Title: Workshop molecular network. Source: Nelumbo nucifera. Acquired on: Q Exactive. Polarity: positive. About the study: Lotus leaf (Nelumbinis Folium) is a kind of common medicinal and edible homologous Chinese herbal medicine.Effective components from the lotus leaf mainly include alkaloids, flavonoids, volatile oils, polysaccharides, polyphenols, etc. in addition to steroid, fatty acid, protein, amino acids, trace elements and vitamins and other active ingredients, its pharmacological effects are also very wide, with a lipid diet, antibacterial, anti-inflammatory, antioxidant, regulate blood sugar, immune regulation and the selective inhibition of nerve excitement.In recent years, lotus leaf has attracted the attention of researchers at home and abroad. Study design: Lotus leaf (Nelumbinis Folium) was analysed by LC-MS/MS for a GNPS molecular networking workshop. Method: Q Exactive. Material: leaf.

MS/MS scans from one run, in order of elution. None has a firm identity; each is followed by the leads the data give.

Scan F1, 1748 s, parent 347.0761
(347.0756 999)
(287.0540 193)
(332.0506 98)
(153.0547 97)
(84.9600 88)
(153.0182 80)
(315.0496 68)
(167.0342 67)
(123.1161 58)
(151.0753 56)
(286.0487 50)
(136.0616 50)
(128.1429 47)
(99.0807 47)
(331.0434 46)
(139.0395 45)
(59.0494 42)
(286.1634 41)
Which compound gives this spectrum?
Neutral losses: CH4O to 315.0496. Fragments with one fitting formula: 153.0547 C8H9O3+, 139.0395 C7H7O3+, 136.0616 C5H6N5+, 99.0807 C6H11O+, 59.0494 C3H7O+. Commonly read as 136.0616 (protonated adenine), though other structures fit.

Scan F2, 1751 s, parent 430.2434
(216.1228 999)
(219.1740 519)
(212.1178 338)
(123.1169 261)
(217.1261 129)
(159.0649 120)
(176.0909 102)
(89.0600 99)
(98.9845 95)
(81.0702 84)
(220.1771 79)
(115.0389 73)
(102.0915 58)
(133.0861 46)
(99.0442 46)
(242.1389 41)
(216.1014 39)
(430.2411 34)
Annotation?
[M+H]+ of C21H35NO8, probably COC(=O)CCC(=O)OCCN1C(C)(C)CC(OC(=O)CCC(=O)OC)CC1(C)C.
Peak assignments: 81.0702 = C6H9+ | 89.0600 = C4H9O2+ (piece *CCC(=O)OC) | 99.0442 = C5H7O2+ | 102.0915 = C5H12NO+ | 115.0389 = C5H7O3+ (piece *C(=O)CCC(=O)OC) | 123.1169 = C9H15+ | 133.0861 = C6H13O3+ | 159.0649 = C7H11O4+ (piece *CCOC(=O)CCC(=O)OC) | 216.1228 = C10H18NO4+ | 219.1740 = C15H23O+ | 242.1389 = C12H20NO4+ (loss of C9H16O4) | 430.2411 = C21H36NO8+ precursor
Chance of each structure for C21H35NO8 [M+H]+: COC(=O)CCC(=O)OCCN1C(C)(C)CC(OC(=O)CCC(=O)OC)CC1(C)C: 0.73 | something else: 0.27

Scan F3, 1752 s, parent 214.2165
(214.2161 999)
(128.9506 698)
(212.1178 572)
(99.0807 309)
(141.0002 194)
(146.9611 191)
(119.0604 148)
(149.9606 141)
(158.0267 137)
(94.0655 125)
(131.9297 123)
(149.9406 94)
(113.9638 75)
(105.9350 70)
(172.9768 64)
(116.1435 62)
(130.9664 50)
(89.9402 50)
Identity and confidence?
Best ion formula, uncertain: C13H28NO+. Much of the strong signal is not assigned to this ion.

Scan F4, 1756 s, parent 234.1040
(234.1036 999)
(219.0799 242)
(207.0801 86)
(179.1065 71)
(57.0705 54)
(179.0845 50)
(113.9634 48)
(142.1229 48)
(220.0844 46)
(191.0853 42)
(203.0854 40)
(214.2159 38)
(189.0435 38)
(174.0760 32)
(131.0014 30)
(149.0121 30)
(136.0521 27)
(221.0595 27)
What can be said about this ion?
No confident match or formula.

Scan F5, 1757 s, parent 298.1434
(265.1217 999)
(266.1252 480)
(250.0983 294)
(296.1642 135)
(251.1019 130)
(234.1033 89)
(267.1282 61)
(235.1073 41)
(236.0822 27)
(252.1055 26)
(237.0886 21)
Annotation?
The ion is C18H20NO3+.

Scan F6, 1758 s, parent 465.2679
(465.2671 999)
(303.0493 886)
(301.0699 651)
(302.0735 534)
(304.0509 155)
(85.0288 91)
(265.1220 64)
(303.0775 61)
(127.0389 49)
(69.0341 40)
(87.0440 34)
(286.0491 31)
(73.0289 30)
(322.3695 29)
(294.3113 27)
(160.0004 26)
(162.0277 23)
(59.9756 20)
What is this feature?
Best ion formula, uncertain: C20H42NaO10+. This ion alone may not settle the call. Much of the strong signal is not assigned to this ion.

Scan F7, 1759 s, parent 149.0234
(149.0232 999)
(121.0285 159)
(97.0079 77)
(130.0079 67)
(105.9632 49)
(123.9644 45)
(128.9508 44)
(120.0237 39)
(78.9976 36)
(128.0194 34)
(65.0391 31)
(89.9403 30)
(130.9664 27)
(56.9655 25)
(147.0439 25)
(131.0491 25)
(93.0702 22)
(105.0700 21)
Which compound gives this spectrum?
The ion is C8H5O3+.

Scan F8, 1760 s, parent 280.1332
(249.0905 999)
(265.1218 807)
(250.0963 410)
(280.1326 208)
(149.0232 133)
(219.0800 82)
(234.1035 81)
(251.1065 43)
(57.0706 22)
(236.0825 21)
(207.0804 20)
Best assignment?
The ion is C18H18NO2+.

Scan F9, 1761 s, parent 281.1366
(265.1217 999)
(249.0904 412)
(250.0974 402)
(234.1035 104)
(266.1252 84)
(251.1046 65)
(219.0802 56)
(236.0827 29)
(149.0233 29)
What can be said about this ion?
The ion is C18H18NO2+. What was isolated is the M+1 isotope of that ion.

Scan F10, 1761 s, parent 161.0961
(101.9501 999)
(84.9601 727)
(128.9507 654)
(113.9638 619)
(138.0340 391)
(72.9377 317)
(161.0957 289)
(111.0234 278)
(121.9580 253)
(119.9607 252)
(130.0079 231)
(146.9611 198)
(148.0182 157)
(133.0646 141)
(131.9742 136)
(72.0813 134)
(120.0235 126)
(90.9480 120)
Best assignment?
Best ion formula, uncertain: C11H13O+. This spectrum alone may not be enough to confirm it. Much of the strong signal is not assigned to this ion.

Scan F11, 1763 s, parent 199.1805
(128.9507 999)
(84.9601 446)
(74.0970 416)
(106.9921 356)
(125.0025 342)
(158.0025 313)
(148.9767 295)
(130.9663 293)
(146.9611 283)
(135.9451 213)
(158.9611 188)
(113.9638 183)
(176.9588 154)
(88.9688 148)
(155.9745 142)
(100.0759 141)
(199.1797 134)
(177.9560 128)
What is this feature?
Best ion formula, uncertain: C11H23N2O+. This spectrum alone may not be enough to confirm it. Much of the strong signal is not assigned to this ion.

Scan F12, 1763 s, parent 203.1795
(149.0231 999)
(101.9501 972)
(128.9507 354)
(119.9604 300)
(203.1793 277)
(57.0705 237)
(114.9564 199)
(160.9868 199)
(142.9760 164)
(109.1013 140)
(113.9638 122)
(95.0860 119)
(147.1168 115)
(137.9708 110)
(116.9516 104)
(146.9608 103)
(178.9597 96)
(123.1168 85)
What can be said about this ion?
Best ion formula, uncertain: C15H23+. Much of the strong signal is not assigned to this ion.

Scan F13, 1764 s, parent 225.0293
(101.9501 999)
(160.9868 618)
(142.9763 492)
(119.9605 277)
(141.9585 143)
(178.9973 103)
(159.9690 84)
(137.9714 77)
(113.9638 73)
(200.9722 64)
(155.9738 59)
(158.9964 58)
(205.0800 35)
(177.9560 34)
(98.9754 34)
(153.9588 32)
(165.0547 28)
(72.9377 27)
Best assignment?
Likely inorganic or metal-containing ion.

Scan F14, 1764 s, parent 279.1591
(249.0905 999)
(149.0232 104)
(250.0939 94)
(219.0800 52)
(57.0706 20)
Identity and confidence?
Likely formula C16H22O4 ([M+H]+, ion C16H23O4+). Much of the strong signal is not assigned to this ion.

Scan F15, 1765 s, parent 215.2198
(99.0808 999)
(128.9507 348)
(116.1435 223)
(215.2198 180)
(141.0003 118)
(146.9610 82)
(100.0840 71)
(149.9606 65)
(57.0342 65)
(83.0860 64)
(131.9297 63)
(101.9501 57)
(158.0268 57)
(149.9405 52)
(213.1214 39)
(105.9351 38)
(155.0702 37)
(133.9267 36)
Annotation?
No confident match or formula.

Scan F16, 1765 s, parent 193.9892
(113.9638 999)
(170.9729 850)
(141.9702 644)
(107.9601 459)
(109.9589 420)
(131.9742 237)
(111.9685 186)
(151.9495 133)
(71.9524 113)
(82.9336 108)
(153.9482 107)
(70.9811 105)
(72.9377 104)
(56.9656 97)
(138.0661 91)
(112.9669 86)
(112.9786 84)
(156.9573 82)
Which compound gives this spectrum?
Likely inorganic or metal-containing ion.

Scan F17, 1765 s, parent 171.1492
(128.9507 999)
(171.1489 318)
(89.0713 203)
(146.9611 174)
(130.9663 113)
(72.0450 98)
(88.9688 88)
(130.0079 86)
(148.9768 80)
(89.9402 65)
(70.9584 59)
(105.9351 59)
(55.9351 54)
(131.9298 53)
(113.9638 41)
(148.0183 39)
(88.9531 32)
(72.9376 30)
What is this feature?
Best ion formula, uncertain: C9H19N2O+. This spectrum alone may not be enough to confirm it. Much of the strong signal is not assigned to this ion.

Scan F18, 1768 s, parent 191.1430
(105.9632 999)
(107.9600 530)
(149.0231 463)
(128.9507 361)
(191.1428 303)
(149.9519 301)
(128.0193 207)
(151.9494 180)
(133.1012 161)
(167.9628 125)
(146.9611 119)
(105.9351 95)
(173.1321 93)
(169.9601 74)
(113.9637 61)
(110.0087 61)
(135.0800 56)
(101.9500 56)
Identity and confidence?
Best ion formula, uncertain: C13H19O+. Much of the strong signal is not assigned to this ion.

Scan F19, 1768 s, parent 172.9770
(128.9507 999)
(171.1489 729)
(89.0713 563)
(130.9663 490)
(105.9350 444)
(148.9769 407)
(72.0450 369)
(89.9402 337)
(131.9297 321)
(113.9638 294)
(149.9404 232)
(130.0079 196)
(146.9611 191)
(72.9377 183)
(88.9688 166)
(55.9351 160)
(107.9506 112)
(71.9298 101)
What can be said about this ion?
Likely inorganic or metal-containing ion.

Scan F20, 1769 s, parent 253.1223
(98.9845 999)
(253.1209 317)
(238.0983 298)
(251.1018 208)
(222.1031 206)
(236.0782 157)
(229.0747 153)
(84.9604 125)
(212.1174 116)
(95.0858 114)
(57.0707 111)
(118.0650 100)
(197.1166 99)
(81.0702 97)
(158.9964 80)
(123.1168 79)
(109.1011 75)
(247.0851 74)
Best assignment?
Best ion formula, uncertain: C17H17O2+. Much of the strong signal is not assigned to this ion.

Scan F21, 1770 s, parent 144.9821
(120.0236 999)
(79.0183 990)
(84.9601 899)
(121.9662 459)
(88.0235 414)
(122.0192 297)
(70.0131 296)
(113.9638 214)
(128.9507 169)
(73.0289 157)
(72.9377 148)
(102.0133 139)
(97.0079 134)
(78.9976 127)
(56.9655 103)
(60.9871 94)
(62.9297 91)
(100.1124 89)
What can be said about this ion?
Neutral losses: C2H4O2 to 84.9601.

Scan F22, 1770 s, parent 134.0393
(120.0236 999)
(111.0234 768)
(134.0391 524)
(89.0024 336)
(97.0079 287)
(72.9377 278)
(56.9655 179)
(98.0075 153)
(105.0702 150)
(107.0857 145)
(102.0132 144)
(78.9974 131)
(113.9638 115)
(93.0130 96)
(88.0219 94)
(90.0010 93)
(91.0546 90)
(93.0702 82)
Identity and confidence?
Neutral losses: CH4O to 102.0132.

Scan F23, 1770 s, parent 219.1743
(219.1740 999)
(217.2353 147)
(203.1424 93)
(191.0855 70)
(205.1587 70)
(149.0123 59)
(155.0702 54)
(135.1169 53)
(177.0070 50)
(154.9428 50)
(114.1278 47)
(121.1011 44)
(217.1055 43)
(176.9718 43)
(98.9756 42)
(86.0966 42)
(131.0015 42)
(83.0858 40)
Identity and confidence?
Fragments with one fitting formula: 135.1169 C10H15+, 121.1011 C9H13+, 83.0858 C6H11+.

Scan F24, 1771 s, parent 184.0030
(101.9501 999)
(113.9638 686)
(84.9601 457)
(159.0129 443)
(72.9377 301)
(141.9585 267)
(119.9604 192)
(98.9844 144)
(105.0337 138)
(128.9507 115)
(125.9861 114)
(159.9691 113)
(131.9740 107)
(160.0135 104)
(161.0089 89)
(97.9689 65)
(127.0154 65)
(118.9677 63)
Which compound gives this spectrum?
Likely inorganic or metal-containing ion.

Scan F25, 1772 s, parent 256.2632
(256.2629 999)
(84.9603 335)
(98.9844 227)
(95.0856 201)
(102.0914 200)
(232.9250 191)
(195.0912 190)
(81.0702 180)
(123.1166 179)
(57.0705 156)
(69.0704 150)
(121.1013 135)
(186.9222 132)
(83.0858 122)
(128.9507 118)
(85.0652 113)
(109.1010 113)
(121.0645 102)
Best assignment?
The ion is C16H34NO+.
Peak assignments: 57.0705 = C4H9+ (loss of C12H25NO) | 69.0704 = C5H9+ (loss of C11H25NO) | 81.0702 = C6H9+ (loss of C10H25NO) | 83.0858 = C6H11+ (loss of C10H23NO) | 85.0652 = C5H9O+ (loss of C11H25N) | 95.0856 = C7H11+ (loss of C9H23NO) | 109.1010 = C8H13+ (loss of C8H21NO) | 121.1013 = C9H13+ (loss of C7H21NO) | 123.1166 = C9H15+ (loss of C7H19NO) | 256.2629 = C16H34NO+ precursor
